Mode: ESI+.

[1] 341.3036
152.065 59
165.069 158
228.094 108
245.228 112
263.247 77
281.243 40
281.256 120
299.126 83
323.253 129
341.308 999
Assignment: Ion formula probably C21H41O3+. This scan alone may not settle the call. tR 3.7 min.

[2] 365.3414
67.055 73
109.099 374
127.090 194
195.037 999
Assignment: Composition C24H45O2+; not identified further. This ion alone may not settle the call. tR 3.7 min.

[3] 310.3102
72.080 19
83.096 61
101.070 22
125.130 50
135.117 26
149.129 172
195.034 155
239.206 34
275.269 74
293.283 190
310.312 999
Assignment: Ion formula probably C20H40NO+. tR 3.6 min.

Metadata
Study organism: Homo sapiens/Rattus norvegicus
Method: QTOF positive mode
Data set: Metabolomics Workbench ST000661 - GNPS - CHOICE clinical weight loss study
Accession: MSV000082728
